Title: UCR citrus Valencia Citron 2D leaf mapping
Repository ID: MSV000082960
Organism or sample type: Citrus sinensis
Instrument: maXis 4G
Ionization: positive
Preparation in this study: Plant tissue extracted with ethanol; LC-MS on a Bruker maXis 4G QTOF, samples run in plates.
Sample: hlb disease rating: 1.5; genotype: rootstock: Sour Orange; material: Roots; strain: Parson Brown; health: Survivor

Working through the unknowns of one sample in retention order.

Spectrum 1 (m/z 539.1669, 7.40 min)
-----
217.078   3
265.087   5
267.061   35 = C14H12NaO4+
268.065   6
281.079   2
284.062   2
295.093   10 = C16H16NaO4+
321.114   11 = C20H17O4+
391.102   2
412.859   3
498.497   4
507.498   4
509.128   3
539.170   100 = precursor
-----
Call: Likely formula C30H28O8 ([M+Na]+, ion C30H28NaO8+). This scan alone may not settle the call. (p = 0.90)

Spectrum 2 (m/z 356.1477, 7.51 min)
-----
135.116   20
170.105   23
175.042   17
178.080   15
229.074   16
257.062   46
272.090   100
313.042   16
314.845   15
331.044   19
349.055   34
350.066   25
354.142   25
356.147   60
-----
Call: Tentative composition C20H22NO5+. This scan alone may not settle the call.

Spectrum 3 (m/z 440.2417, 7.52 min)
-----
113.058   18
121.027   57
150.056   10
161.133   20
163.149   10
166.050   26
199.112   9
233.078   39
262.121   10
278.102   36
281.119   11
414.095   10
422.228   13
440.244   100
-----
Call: By mass alone: 163.149 C12H19+, 161.133 C12H17+.

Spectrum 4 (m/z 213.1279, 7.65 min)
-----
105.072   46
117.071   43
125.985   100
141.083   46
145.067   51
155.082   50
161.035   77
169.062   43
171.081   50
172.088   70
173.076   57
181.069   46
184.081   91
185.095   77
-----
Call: Mass differences fit C2H4 to 185.095, C3H6 to 171.081.

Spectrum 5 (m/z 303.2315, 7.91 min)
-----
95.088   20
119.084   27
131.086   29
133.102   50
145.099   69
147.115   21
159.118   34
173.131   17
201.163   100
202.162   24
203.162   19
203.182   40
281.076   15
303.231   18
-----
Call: The ion is C20H31O2+. This scan alone may not settle the call. Some main peaks are unassigned, so the spectrum may be mixed.

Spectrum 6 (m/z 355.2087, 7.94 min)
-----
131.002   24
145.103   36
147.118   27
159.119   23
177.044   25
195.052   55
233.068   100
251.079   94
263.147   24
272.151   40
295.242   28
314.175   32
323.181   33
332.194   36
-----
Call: Mass differences fit CH4O to 323.181. By mass alone: 147.118 C11H15+.

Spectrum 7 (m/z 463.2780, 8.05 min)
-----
127.014   4
147.116   5 = C11H15+
159.035   5
163.148   5 = C12H19+
177.043   13
183.041   10 = C5H12O5P+
195.054   16
201.052   7 = C5H14O6P+
235.086   9
337.274   100 = C21H37O3+
338.276   19
361.204   10
379.218   28
380.218   4
-----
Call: Likely formula C23H43O7P ([M+H]+, ion C23H44O7P+). This scan alone may not settle the call. (p = 0.86).
Candidates for C23H43O7P [M+H]+, with the chance of each: 40% CCCCCC=CCC=CCCCCCCCC(=O)OCC(O)COP(=O)(O)OCC | 3% CCCCCC=CCC=CCCCCCCCC(=O)OCC(O)COP(=O)(OC)OC (in silico) | 3% CCCCCC=CCC=CCCCCCCCC(=O)OC(CO)COP(=O)(O)OCC (in silico) | 54% none of these

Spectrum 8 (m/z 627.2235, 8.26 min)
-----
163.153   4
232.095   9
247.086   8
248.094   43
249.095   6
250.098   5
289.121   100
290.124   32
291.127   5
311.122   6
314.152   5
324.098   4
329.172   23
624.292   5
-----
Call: Tentative formulas, best first: C24H39N2O17+ (74% of fragment height).

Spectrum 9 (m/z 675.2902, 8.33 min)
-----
243.172   3
345.237   18 = C20H34NaO3+
346.243   14
347.245   3
349.075   3
349.140   100
350.144   25
367.072   3
367.152   37
368.155   10
390.172   6
391.157   2
675.297   3 = precursor
-----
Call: Tentative composition C40H44NaO8+. (p = 0.64)

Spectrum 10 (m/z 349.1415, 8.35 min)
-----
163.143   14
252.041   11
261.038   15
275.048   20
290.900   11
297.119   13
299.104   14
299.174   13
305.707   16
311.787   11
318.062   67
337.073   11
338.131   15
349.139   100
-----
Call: Tentative composition C20H22NaO4+. Another ion of the same compound would help confirm this. Some main peaks are unassigned, so the spectrum may be mixed.

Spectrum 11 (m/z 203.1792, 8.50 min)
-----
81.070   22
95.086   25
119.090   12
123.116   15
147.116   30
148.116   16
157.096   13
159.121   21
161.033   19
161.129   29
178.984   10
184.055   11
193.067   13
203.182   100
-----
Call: Mass differences fit C4H8 to 147.116. By mass alone: 95.086 C7H11+, 81.070 C6H9+.

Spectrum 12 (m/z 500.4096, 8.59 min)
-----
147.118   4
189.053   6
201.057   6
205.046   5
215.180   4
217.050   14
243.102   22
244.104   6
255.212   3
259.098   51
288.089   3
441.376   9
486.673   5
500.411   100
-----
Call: Tentative formulas, best first: C32H54NO3+ (69% of fragment height). Assuming C32H54NO3+: peaks explained: 441.376 C30H49O2+, 255.212 C19H27+, 243.102 C15H15O3+, 215.180 C16H23+, 189.053 C11H9O3+, 147.118 C11H15+.

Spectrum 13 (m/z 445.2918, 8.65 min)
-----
81.029   19
119.084   16
125.058   16
161.130   10
195.059   16
201.160   13
241.157   32
285.183   29 = C17H26NaO2+
336.219   16
343.223   76 = C20H32NaO3+
403.188   52
404.188   18
443.330   25
445.291   100 = precursor
-----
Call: Likely formula C25H42O5 ([M+Na]+, ion C25H42NaO5+). Likely class: Prenol lipids. This scan alone may not settle the call. (p = 0.88)

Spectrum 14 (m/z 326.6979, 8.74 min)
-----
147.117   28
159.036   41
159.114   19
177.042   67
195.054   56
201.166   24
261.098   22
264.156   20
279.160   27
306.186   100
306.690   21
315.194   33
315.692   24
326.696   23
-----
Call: Mass differences fit HF to 306.690.

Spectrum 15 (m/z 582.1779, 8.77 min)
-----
189.044   9
229.092   9
244.055   22
245.063   9 = C10H13O7+
265.076   9
272.056   48 = C14H10NO5+
273.066   27
274.069   94 = C14H12NO5+
311.122   18
338.109   11
368.198   9
497.315   10
546.356   9
582.176   100 = precursor
-----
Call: Tentative composition C33H28NO9+. This scan alone may not settle the call. (p = 0.84)

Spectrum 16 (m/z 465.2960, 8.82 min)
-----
121.103   7
135.117   5 = C10H15+
180.063   5
183.040   13
201.052   14 = C5H14O6P+
234.131   5
235.134   7 = C14H19O3+
250.161   34
283.174   4
332.153   4
339.290   100 = C21H39O3+
340.291   18
369.190   4
410.279   9
-----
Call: Tentative composition C23H46O7P+. This scan alone may not settle the call. (p = 0.62).
Candidates for C23H45O7P [M+H]+, with the chance of each: 21% CCCCCCCCC=CCCCCCCCC(=O)OCC(O)COP(=O)(O)OCC | 12% CCCCCCCCC=CCCCCCCCC(=O)OCC(O)COP(=O)(OC)OC | 3% CCCCCCCCCCCCCCCC=CC(=O)OCC(O)COP(=O)(O)OCC | 64% none of these

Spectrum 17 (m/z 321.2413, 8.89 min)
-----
105.070   17 = C8H9+
113.844   9
119.084   10
130.080   12
145.049   8
145.101   100 = C11H13+
146.101   10
159.114   14
161.132   43 = C12H17+
201.164   34 = C15H21+
219.173   10 = C15H23O+
251.165   8 = C15H23O3+ (loss of C5H10)
297.086   10
308.184   13
-----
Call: The ion is C20H33O3+. This scan alone may not settle the call. (p = 0.95).
Candidates for C20H32O3 [M+H]+, with the chance of each: 18% CCC(C)C(=O)OC1CC=CC2=CC(O)C(C)C(C(C)(C)C)C21 | 13% CCC(C)C(=O)OC1CC(O)C=C2C=CC(C)C(C(C)(C)C)C21 | 69% none of these

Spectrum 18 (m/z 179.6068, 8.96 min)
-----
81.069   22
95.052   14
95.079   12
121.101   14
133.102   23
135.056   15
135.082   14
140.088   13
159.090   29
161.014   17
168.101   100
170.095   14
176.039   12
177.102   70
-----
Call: Not annotated.

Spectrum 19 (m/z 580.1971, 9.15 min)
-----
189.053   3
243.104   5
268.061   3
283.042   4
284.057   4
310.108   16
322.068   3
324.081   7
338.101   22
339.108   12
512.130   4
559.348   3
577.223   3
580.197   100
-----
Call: Tentative formulas, best first: C34H30NO8+ (88% of fragment height).

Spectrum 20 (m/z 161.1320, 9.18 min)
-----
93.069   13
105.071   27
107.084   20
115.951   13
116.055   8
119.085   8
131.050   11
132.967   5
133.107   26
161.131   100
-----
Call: Tentative composition C12H17+.

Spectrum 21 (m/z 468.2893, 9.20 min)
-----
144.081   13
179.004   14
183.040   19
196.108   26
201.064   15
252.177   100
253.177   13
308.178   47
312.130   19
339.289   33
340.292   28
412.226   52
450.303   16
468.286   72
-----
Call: Mass differences fit C4H8 to 412.226. By mass alone: 144.081 C10H10N+. Tentative formulas, best first: C24H42N3O4S+ (80% of fragment height).

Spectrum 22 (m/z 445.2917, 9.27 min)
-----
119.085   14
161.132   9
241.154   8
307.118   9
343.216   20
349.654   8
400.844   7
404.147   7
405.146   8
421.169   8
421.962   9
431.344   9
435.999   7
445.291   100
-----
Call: By mass alone: 119.085 C9H11+.

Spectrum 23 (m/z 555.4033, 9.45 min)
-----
135.118   19 = C10H15+
175.147   14 = C13H19+
187.148   22 = C14H19+
189.164   16 = C14H21+
338.105   16
363.266   21 = C26H35O+
381.285   31
435.325   20 = C30H43O2+
465.331   24
466.330   20
483.346   51 = C31H47O4+ (loss of C4H8O)
484.353   36
537.397   43 = C35H53O4+ (loss of H2O)
555.406   100 = precursor
-----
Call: Tentative composition C35H55O5+. (p = 0.67)

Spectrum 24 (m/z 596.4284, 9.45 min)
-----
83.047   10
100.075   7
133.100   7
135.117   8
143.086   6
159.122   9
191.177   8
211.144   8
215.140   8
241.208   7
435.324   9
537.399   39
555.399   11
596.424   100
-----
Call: By mass alone: 143.086 C11H11+, 135.117 C10H15+.

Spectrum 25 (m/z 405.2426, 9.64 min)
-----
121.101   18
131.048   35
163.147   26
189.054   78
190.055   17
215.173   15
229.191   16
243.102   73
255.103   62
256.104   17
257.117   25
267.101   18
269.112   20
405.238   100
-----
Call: By mass alone: 121.101 C9H13+. Tentative formulas, best first: C19H37N2O5S+ (87% of fragment height).

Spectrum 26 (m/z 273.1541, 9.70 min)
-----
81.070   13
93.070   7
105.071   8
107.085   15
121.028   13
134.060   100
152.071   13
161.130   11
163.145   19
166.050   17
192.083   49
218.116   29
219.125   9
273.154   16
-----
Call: By mass alone: 93.070 C7H9+, 81.070 C6H9+.

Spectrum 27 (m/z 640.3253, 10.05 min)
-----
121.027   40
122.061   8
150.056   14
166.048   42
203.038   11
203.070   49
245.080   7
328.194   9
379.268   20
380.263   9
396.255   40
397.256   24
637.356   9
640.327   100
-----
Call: Tentative formulas, best first: C32H51NO10P+ (80% of fragment height); C39H46NO7+ (79% of fragment height).

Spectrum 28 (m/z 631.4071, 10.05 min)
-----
169.085   5 = C9H13O3+
187.096   14 = C9H15O4+
241.171   5
241.215   100 = C15H29O2+
242.219   23
245.137   28 = C12H21O5+
339.067   4
373.183   18 = C18H29O8+
427.310   10
431.233   8
432.229   5
559.346   4 = C29H51O10+ (loss of C4H8O)
613.395   23 = C33H57O10+ (loss of H2O)
614.399   11
-----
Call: Likely formula C33H58O11 ([M+H]+, ion C33H59O11+). Another ion of the same compound would help confirm this. (p = 0.83)

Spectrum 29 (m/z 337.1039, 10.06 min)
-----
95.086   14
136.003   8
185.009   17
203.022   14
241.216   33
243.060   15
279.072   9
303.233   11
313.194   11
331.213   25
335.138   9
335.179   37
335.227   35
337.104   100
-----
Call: By mass alone: 95.086 C7H11+.
